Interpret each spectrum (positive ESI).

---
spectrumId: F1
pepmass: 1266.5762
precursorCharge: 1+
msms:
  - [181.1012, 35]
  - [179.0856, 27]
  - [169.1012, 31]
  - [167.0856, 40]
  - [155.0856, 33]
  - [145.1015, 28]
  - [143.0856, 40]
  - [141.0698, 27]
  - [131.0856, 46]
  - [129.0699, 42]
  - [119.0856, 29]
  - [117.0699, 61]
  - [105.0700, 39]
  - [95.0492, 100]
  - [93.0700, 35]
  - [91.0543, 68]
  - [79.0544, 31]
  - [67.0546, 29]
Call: Small ions: 169.1012 C13H13+, 155.0856 C12H11+, 145.1015 C11H13+, 143.0856 C11H11+, 141.0698 C11H9+, 131.0856 C10H11+, 129.0699 C10H9+, 119.0856 C9H11+, 117.0699 C9H9+, 105.0700 C8H9+, 93.0700 C7H9+, 91.0543 C7H7+, 79.0544 C6H7+, 67.0546 C5H7+. Possible markers: 91.0543 (benzyl or tropylium). No formula scored well. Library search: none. Eluted at 4.0 min.

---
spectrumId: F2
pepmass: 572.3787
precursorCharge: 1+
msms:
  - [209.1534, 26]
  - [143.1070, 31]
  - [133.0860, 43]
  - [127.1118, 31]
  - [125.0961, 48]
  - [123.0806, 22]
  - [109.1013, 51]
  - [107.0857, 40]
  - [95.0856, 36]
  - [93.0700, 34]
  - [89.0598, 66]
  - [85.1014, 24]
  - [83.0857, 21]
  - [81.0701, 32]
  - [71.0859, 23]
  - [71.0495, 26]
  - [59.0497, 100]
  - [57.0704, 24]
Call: Best ion formula, uncertain: C30H54NO9+. This ion alone may not settle the call. Eluted at 4.0 min.
Annotated peaks: 57.0704 C4H9+; 59.0497 C3H7O+; 71.0495 C4H7O+; 71.0859 C5H11+; 81.0701 C6H9+; 83.0857 C6H11+; 85.1014 C6H13+; 89.0598 C4H9O2+; 93.0700 C7H9+; 95.0856 C7H11+; 107.0857 C8H11+; 109.1013 C8H13+; 123.0806 C8H11O+; 125.0961 C8H13O+; 127.1118 C8H15O+; 133.0860 C6H13O3+; 143.1070 C8H15O2+; 209.1534 C13H21O2+

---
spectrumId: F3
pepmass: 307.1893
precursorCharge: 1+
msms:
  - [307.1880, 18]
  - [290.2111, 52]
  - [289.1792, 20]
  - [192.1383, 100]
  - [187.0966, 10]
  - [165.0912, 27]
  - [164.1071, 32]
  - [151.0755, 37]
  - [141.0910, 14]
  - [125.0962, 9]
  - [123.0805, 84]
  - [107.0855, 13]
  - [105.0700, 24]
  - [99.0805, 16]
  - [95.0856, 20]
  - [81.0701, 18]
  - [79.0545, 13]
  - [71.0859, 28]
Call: Best ion formula, uncertain: C18H27O4+. This scan alone may not settle the call. Eluted at 4.0 min.
Annotated peaks: 71.0859 C5H11+; 79.0545 C6H7+; 81.0701 C6H9+; 95.0856 C7H11+; 99.0805 C6H11O+; 105.0700 C8H9+; 107.0855 C8H11+; 123.0805 C8H11O+; 125.0962 C8H13O+; 141.0910 C8H13O2+; 151.0755 C9H11O2+; 165.0912 C10H13O2+; 187.0966 C9H15O4+; 289.1792 C18H25O3+; 307.1880 precursor

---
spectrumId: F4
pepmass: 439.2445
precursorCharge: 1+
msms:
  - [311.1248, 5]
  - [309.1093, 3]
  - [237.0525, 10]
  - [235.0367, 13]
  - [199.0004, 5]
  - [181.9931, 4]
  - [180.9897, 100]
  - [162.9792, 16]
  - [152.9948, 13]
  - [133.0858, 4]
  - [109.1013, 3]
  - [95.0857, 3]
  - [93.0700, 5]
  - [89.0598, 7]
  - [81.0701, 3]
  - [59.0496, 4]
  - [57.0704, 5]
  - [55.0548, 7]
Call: C20H40O8P+; most likely C20H39O8P as [M+H]+. No structure assigned. Eluted at 4.0 min.
Annotated peaks: 55.0548 C4H7+; 57.0704 C4H9+; 89.0598 C4H9O2+; 93.0700 C7H9+; 133.0858 C6H13O3+; 152.9948 C3H6O5P+; 162.9792 C4H4O5P+; 180.9897 C4H6O6P+; 199.0004 C4H8O7P+; 235.0367 C8H12O6P+; 237.0525 C8H14O6P+; 311.1248 C12H24O7P+
Candidates for C20H39O8P [M+H]+, with the chance of each: 12% CCCCOC(=O)C(CC(=O)OCCCCO)P(=O)(OCCCC)OCCCC (in silico); 3% CCCCOC(=O)C(CC(=O)OCC(O)CC)P(=O)(OCCCC)OCCCC (in silico); 85% something else

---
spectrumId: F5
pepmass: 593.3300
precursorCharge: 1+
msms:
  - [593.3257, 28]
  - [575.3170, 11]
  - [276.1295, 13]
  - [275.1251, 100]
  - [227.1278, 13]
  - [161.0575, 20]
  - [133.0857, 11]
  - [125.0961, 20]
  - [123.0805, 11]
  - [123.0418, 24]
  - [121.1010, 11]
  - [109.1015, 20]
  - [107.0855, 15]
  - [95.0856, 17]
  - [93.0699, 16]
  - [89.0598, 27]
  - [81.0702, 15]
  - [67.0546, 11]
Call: C30H50NaO10+; most likely C30H50O10 as [M+Na]+. No structure assigned. This ion alone may not settle the call. Eluted at 4.0 min.
Annotated peaks: 67.0546 C5H7+; 81.0702 C6H9+; 89.0598 C4H9O2+; 93.0699 C7H9+; 95.0856 C7H11+; 107.0855 C8H11+; 109.1015 C8H13+; 121.1010 C9H13+; 123.0418 C5H8NaO2+; 123.0805 C8H11O+; 125.0961 C8H13O+; 133.0857 C6H13O3+; 161.0575 C8H10NaO2+; 227.1278 C12H19O4+; 275.1251 C14H20NaO4+; 575.3170 C30H48NaO9+; 593.3257 precursor

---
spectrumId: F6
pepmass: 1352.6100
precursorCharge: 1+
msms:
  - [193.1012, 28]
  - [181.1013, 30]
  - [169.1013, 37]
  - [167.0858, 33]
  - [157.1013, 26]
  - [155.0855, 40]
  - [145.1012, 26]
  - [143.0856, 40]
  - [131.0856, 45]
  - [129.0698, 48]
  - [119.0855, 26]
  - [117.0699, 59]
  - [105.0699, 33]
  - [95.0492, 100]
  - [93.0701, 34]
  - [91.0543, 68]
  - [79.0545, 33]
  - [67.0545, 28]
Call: Small ions: 169.1013 C13H13+, 157.1013 C12H13+, 155.0855 C12H11+, 145.1012 C11H13+, 143.0856 C11H11+, 131.0856 C10H11+, 129.0698 C10H9+, 119.0855 C9H11+, 117.0699 C9H9+, 105.0699 C8H9+, 93.0701 C7H9+, 91.0543 C7H7+, 79.0545 C6H7+, 67.0545 C5H7+. Possible markers: 91.0543 (benzyl or tropylium). No formula scored well. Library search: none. Eluted at 4.0 min.

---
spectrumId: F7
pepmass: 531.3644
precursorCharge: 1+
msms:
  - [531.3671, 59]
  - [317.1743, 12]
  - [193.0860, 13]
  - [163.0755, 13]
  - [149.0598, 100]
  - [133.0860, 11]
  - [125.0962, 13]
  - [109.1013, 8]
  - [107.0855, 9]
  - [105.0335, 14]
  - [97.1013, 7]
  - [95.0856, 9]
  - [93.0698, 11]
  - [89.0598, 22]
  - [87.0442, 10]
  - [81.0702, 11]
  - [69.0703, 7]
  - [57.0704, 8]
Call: C30H52NaO6+; most likely C30H52O6 as [M+Na]+. No structure assigned. This scan alone may not settle the call. Eluted at 4.0 min.
Annotated peaks: 57.0704 C4H9+; 69.0703 C5H9+; 81.0702 C6H9+; 87.0442 C4H7O2+; 93.0698 C7H9+; 95.0856 C7H11+; 97.1013 C7H13+; 105.0335 C7H5O+; 107.0855 C8H11+; 109.1013 C8H13+; 125.0962 C8H13O+; 149.0598 C9H9O2+; 163.0755 C10H11O2+; 193.0860 C11H13O3+; 317.1743 C17H26NaO4+; 531.3671 precursor

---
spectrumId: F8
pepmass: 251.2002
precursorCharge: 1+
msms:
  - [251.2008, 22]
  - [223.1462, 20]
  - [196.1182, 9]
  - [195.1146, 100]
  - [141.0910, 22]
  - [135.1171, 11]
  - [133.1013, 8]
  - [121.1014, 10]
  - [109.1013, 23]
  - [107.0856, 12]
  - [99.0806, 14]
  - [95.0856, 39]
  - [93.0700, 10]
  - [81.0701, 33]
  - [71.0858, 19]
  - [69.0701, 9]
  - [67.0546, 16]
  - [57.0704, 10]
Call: The ion is C16H27O2+. Eluted at 4.0 min.
Annotated peaks: 57.0704 C4H9+; 67.0546 C5H7+; 69.0701 C5H9+; 71.0858 C5H11+; 81.0701 C6H9+; 93.0700 C7H9+; 95.0856 C7H11+; 99.0806 C6H11O+; 107.0856 C8H11+; 109.1013 C8H13+; 121.1014 C9H13+; 133.1013 C10H13+; 135.1171 C10H15+; 141.0910 C8H13O2+; 251.2008 precursor

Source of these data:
Organism or sample type: Homo sapiens
Mass spectrometer: Q Exactive
Run details: time: day 3; extract: ethanol-water (9:1); material: arm skin swab; method: C18 reverse phase, positive ESI, Q Exactive
Repository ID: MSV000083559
